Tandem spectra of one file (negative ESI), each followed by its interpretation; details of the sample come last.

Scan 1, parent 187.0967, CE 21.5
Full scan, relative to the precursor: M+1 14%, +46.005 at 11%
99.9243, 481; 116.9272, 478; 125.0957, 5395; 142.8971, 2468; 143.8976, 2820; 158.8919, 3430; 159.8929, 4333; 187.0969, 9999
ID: Reads as inorganic or metal-containing ion. A better scan would help confirm this. Observed at 28.3 min.

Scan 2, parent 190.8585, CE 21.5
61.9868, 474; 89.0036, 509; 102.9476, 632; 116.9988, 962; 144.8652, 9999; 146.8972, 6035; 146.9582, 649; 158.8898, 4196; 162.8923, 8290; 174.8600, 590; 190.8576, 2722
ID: Reads as inorganic or metal-containing ion. The spectrum may be mixed. Observed at 28.3 min.

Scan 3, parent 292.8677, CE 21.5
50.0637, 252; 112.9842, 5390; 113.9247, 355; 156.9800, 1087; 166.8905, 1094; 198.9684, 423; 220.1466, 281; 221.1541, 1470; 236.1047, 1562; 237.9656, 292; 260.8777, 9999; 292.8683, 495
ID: Reads as inorganic or metal-containing ion. The spectrum may be mixed. Observed at 28.3 min.

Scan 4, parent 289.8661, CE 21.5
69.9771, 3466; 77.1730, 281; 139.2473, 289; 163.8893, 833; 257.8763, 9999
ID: Reads as inorganic or metal-containing ion. A better scan would help confirm this. Observed at 28.3 min.

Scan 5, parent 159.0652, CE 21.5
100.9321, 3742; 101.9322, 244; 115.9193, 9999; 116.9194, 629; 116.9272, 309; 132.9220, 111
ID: Reads as inorganic or metal-containing ion. The spectrum may be mixed. Observed at 28.3 min.

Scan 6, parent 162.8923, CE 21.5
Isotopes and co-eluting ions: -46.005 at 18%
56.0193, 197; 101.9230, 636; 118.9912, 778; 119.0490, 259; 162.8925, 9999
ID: Reads as inorganic or metal-containing ion. A better scan would help confirm this. Observed at 28.3 min.

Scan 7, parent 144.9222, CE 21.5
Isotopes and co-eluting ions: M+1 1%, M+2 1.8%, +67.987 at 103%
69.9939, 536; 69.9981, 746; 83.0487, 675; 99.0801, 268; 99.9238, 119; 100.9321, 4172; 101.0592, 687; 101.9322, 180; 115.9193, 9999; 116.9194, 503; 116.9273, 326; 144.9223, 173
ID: Reads as inorganic or metal-containing ion. Observed at 28.3 min.

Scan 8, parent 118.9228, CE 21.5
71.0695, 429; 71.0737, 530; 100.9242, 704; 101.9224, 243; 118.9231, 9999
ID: Reads as inorganic or metal-containing ion. The spectrum may be mixed. Observed at 28.3 min.

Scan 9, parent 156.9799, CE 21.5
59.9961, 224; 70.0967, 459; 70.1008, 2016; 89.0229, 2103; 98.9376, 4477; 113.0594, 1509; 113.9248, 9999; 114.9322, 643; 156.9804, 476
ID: Reads as inorganic or metal-containing ion. The spectrum may be mixed. Observed at 28.3 min.

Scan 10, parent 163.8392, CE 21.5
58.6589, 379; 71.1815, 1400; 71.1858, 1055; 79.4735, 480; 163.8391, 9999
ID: Reads as inorganic or metal-containing ion. A better scan would help confirm this. Observed at 28.3 min.

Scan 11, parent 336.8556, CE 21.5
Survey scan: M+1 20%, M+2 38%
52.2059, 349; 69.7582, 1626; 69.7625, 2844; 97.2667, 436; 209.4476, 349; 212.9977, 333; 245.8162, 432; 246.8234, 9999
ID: Reads as inorganic or metal-containing ion. A better scan would help confirm this. Observed at 28.3 min.

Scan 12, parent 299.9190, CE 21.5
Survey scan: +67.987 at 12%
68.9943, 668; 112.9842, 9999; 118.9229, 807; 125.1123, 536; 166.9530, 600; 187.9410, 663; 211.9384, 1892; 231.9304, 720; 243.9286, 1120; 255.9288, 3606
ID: Reads as inorganic or metal-containing ion. Observed at 28.3 min.

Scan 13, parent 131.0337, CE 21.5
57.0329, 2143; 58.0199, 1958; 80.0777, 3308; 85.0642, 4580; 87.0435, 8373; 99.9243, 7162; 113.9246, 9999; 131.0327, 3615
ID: Mass differences fit CO2 to 87.0435. No formula scored well. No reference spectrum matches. The spectrum may be mixed. Observed at 28.3 min.

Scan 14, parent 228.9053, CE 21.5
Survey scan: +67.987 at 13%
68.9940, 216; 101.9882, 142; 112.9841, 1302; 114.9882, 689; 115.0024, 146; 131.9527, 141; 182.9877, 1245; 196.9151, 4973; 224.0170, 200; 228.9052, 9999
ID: Reads as inorganic or metal-containing ion. Observed at 28.4 min.

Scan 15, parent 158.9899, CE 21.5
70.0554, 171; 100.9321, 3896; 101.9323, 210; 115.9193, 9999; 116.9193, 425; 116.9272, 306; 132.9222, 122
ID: Reads as inorganic or metal-containing ion. The spectrum may be mixed. Observed at 28.4 min.

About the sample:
Organism or sample type: Solanum lycopersicum
MS platform: Thermo Q Exactive Plus Orbitrap
Treatment: hypoxia (48 h waterlogging)
Method: C30 reversed phase, negative mode
Material: roots
Extract: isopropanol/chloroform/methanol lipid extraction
Strain: Moneymaker
Sample: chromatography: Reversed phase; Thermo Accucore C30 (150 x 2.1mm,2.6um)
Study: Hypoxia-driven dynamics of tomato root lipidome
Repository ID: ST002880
